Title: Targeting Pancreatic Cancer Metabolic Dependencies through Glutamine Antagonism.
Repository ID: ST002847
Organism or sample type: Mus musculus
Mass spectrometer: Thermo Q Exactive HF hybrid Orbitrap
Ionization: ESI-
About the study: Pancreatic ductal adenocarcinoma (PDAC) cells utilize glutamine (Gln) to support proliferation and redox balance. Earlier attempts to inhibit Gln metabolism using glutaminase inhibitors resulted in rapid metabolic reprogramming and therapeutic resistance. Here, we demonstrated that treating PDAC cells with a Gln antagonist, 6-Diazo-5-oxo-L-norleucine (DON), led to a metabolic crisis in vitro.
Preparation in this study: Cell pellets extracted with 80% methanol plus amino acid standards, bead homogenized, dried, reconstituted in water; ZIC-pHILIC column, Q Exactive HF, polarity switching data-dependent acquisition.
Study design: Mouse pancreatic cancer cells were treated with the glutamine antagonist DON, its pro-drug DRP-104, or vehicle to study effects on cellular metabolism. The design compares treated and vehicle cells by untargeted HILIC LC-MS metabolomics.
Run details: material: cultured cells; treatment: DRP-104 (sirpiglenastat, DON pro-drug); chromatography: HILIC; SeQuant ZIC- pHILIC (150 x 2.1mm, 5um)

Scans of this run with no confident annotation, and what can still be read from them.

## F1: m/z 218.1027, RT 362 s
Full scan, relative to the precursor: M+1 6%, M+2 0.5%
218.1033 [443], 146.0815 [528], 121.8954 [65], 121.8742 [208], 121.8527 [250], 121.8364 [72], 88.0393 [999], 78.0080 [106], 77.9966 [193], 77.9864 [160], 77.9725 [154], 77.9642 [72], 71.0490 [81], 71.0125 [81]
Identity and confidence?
The ion is C9H16NO5-.

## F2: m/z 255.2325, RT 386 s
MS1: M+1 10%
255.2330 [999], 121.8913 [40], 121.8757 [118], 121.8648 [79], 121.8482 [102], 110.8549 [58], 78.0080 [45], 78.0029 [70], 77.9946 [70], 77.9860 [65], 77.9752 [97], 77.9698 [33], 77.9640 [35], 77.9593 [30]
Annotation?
Tentative composition C16H31O2-.

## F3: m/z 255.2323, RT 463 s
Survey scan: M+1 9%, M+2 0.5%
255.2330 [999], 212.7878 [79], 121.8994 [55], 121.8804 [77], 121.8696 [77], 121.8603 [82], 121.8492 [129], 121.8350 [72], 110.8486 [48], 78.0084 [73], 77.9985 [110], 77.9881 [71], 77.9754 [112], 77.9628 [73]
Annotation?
Tentative composition C16H31O2-.

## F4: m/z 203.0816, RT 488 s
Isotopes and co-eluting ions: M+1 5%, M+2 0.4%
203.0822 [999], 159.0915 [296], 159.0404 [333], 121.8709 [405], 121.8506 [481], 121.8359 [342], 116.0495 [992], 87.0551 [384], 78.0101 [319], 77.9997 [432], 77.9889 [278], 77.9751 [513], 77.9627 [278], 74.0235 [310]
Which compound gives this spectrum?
Tentative composition C11H11N2O2-. A better scan would help confirm this. Some main peaks are unassigned, so the spectrum may be mixed.

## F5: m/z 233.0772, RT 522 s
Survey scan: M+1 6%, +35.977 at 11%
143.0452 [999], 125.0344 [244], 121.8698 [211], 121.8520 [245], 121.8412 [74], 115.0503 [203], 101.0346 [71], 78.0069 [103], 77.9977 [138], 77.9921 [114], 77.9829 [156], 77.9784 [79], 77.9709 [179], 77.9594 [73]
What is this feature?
Tentative composition C8H13N2O6-. The call may need more than this one scan.

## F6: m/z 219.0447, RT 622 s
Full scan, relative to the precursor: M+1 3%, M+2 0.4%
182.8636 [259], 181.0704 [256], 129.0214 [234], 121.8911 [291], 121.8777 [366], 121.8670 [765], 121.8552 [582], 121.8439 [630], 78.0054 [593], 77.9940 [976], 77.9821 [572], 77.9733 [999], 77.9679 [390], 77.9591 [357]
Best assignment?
Reads as inorganic or metal-containing ion.

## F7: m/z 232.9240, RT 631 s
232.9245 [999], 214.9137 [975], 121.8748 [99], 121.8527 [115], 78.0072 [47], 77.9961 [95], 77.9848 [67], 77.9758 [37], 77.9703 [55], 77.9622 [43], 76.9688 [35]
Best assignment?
Reads as inorganic or metal-containing ion.

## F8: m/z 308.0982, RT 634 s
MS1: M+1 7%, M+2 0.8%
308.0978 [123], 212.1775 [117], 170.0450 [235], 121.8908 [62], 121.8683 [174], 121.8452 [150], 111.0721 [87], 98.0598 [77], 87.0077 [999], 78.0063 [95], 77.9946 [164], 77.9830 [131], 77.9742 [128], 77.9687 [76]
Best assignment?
The ion is C11H18NO9-.
